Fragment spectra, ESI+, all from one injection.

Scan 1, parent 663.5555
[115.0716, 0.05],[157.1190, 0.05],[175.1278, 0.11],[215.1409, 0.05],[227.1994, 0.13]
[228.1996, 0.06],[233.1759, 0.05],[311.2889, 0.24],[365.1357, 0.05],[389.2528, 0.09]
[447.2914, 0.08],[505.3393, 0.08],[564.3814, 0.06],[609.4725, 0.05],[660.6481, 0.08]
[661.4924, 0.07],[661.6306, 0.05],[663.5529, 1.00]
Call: Best ion formula, uncertain: C41H75O6+. A better scan would help confirm this. tR 11.7 min.

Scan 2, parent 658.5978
[107.0845, 0.03],[153.1234, 0.03],[239.1518, 0.03],[298.8777, 0.03],[308.2915, 0.06]
[309.2784, 1.00] <C20H37O2+>,[310.2792, 0.30],[311.2951, 0.33] <C20H39O2+>,[312.2941, 0.05],[317.2047, 0.04]
[345.1981, 0.06],[353.3450, 0.06],[375.2714, 0.06] <C20H39O6+>,[403.2236, 0.04],[439.3049, 0.04]
[452.3564, 0.03],[497.3353, 0.04],[656.5221, 0.05]
Call: Best ion formula, uncertain: C39H80NO6+. tR 11.7 min.
Chance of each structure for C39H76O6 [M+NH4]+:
  0.15 CCCCCCCCC=CCCCCCCCC(=O)OCCOCCOCCOCCOCCCCCCCCCCCCC (in silico)
  0.85 none of these

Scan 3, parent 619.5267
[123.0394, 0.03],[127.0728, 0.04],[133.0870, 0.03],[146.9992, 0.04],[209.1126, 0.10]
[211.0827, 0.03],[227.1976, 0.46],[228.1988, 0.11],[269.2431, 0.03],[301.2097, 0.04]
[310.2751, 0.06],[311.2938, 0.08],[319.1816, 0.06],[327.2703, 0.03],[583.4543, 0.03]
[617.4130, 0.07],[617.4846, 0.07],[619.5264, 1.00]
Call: Best ion formula, uncertain: C37H72NaO5+. Another ion of the same compound would help confirm this. tR 11.7 min.

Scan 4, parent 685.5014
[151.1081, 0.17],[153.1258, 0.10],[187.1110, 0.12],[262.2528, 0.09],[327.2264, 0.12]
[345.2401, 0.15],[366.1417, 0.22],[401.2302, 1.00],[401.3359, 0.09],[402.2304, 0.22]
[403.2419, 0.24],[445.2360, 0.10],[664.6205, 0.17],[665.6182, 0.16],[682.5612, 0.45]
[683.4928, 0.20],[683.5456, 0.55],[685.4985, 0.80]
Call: No confident formula. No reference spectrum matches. tR 11.7 min.

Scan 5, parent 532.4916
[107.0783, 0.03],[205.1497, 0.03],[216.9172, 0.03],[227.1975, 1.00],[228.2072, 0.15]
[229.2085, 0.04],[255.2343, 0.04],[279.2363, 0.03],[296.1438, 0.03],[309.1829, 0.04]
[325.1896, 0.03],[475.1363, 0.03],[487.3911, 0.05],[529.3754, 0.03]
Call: Composition C31H66NO5+; not identified further. A better scan would help confirm this. Much of the strong signal is not assigned to this ion. tR 11.7 min.

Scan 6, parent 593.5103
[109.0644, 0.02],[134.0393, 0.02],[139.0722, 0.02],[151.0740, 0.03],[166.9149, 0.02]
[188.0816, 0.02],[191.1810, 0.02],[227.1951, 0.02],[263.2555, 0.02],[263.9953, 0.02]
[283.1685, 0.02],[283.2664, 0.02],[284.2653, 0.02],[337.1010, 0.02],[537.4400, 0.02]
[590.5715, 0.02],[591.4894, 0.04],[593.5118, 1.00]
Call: Best ion formula, uncertain: C35H70NaO5+. Another ion of the same compound would help confirm this. tR 11.8 min.

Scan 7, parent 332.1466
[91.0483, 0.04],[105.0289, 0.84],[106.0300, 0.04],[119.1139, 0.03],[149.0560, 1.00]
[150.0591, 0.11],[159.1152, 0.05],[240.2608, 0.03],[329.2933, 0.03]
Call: Best ion formula, uncertain: C18H22NO5+. A better scan would help confirm this. Much of the strong signal is not assigned to this ion. tR 11.9 min.

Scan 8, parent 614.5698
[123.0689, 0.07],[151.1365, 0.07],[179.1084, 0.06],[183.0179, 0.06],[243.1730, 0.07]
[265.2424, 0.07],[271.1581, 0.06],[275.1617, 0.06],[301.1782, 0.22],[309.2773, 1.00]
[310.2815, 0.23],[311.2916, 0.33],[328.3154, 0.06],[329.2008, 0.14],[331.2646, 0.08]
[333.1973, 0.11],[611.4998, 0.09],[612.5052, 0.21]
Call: Best ion formula, uncertain: C37H76NO5+. A better scan would help confirm this. tR 12.0 min.

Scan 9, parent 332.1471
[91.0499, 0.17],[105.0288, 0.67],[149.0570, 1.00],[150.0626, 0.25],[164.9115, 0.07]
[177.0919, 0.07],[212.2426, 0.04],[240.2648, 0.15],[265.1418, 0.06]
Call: Composition C18H22NO5+; not identified further. A better scan would help confirm this. Much of the strong signal is not assigned to this ion. tR 12.0 min.

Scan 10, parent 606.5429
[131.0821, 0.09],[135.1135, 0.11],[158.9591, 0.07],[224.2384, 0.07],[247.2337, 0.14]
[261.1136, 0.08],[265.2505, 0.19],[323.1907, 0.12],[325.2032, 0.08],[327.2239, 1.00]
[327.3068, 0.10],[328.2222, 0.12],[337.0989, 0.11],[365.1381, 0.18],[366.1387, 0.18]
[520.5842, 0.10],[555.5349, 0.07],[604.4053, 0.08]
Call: Best ion formula, uncertain: C38H72NO4+. Much of the strong signal is not assigned to this ion. tR 12.0 min.

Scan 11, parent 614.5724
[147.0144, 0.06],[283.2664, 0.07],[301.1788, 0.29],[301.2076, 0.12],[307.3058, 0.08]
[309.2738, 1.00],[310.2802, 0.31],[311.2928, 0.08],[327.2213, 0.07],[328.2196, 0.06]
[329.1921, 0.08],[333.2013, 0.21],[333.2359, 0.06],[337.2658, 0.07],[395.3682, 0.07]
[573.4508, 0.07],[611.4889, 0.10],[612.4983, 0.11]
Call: Best ion formula, uncertain: C37H76NO5+. A better scan would help confirm this. Much of the strong signal is not assigned to this ion. tR 12.0 min.

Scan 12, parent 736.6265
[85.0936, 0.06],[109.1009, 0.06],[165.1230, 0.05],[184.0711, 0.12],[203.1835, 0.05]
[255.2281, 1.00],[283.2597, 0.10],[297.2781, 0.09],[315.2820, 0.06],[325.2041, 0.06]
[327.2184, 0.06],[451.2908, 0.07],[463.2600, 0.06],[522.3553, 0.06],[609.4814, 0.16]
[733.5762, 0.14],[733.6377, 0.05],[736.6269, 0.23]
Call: Fragments with one fitting formula: 165.1230 C6H17N2O3+, 109.1009 C8H13+. No confident formula. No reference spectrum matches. tR 12.0 min.

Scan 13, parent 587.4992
[95.0806, 0.02],[131.0844, 0.02],[239.2350, 0.03],[265.2478, 0.02],[283.2610, 1.00] <C18H35O2+>
[284.2644, 0.23],[291.1983, 0.03],[301.1765, 0.03],[305.2385, 0.04],[306.2764, 0.06]
[325.2702, 0.02],[329.2407, 0.04],[335.3120, 0.02],[337.1023, 0.04],[584.4709, 0.03]
[587.4980, 0.28] <C36H68NaO4+ (precursor)>
Call: Best ion formula, uncertain: C36H68NaO4+. tR 12.1 min.

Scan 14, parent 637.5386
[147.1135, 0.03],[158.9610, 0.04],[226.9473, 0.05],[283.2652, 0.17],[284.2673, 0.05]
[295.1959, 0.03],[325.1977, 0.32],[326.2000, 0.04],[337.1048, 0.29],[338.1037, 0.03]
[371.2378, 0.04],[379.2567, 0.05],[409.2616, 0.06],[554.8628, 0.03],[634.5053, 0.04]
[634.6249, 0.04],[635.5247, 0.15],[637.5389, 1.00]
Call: Best ion formula, uncertain: C39H73O6+. A better scan would help confirm this. tR 12.1 min.

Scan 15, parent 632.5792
[95.0814, 0.04],[135.1100, 0.04],[139.1043, 0.04],[226.9435, 0.05],[227.1964, 0.09]
[233.0740, 0.18],[233.1154, 0.05],[283.2617, 1.00] <C18H35O2+>,[284.2618, 0.08],[289.2053, 0.05]
[311.2861, 0.04],[319.1859, 0.26],[329.2884, 0.04],[346.2469, 0.06],[351.2272, 0.05]
[629.4588, 0.06],[629.5056, 0.08],[630.5012, 0.05]
Call: [M+NH4]+ of C37H74O6; a weak lead is CCCCCCCCCCCCCCCC(=O)OCCOCCOCCOCCOCCCCCCCCCCCCC or something close to it. A better scan would help confirm this. tR 12.1 min.
Chance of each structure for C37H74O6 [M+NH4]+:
  0.36 CCCCCCCCCCCCCCCC(=O)OCCOCCOCCOCCOCCCCCCCCCCCCC
  0.64 none of these

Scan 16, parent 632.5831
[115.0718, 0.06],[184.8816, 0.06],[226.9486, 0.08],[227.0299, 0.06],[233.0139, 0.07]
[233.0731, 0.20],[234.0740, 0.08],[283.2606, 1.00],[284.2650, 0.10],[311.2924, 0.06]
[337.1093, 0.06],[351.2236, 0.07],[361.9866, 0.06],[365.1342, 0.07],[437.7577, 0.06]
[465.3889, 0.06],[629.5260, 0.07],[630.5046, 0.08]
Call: Composition C37H78NO6+; not identified further. A better scan would help confirm this. tR 12.2 min.

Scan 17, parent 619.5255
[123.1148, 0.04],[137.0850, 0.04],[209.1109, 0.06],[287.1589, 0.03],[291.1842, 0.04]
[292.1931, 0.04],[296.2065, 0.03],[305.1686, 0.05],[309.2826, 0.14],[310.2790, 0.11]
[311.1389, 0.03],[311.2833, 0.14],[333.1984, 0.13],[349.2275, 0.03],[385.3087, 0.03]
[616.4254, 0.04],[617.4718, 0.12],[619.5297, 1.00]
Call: Best ion formula, uncertain: C39H71O5+. A better scan would help confirm this. tR 12.2 min.

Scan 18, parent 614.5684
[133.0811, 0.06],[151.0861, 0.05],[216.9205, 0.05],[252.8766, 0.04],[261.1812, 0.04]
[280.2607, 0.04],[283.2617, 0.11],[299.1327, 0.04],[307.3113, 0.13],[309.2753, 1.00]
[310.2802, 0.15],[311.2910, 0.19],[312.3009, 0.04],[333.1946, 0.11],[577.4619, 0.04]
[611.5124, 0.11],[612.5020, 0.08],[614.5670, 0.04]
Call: Best ion formula, uncertain: C37H76NO5+. A better scan would help confirm this. Much of the strong signal is not assigned to this ion. tR 12.2 min.

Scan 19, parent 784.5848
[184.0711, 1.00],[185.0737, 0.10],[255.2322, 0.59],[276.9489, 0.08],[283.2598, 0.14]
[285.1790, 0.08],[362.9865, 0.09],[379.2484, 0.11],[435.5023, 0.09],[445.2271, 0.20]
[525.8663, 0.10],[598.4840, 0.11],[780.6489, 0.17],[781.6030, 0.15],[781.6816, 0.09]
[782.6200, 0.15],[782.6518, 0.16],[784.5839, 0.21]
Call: Best ion formula, uncertain: C44H83NO8P+. tR 12.3 min.

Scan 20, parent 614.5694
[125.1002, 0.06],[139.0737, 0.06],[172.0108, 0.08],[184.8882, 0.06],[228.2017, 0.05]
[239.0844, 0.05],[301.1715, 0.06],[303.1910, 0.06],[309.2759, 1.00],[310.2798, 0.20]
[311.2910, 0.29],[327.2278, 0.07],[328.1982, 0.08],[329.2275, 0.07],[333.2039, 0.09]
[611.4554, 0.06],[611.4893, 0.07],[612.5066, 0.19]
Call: Best ion formula, uncertain: C37H76NO5+. A better scan would help confirm this. tR 12.3 min.

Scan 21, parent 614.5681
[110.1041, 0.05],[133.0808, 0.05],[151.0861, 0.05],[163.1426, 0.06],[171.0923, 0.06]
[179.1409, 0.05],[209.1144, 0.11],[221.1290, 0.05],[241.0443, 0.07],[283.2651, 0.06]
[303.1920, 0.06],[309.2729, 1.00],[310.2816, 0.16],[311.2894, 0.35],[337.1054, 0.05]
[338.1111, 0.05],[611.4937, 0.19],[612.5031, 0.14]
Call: Best ion formula, uncertain: C37H76NO5+. A better scan would help confirm this. Much of the strong signal is not assigned to this ion. tR 12.3 min.

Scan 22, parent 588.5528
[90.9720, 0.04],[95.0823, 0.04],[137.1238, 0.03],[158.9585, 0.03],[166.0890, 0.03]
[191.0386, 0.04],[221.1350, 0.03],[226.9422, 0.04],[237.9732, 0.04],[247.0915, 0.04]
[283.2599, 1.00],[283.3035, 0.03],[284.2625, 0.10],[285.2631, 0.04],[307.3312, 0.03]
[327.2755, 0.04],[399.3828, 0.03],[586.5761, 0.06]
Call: Best ion formula, uncertain: C35H74NO5+. A better scan would help confirm this. Much of the strong signal is not assigned to this ion. tR 12.3 min.

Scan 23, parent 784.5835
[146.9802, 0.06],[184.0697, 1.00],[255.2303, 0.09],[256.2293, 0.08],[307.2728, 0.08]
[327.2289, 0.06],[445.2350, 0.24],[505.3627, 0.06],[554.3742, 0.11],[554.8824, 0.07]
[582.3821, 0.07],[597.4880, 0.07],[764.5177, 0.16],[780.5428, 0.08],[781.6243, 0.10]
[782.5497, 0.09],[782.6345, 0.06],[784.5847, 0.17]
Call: Best ion formula, uncertain: C44H83NO8P+. tR 12.4 min.

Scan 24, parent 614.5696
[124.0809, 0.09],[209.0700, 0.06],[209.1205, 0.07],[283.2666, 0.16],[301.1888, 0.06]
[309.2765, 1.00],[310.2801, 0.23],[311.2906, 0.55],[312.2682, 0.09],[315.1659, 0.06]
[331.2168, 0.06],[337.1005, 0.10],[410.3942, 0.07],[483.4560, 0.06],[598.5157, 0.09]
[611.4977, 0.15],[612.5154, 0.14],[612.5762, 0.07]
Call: Best ion formula, uncertain: C37H76NO5+. Much of the strong signal is not assigned to this ion. tR 12.5 min.

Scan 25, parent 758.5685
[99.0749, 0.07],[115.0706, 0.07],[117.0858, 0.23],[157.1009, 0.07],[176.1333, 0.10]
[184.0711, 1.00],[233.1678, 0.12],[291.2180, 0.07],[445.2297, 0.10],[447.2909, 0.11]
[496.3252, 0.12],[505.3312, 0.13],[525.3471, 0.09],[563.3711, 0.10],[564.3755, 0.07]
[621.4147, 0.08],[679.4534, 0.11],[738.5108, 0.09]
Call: Composition C42H81NO8P+; not identified further. A better scan would help confirm this. tR 12.5 min.

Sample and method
Species: Homo sapiens
Mass spectrometer: maXis
Study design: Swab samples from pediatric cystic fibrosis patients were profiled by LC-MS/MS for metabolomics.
Method: maXis LC-MS/MS
Clinical group: pediatric cystic fibrosis
Dataset: Pediatric CF samples
Tags: Cystic fibrosis, pediatric
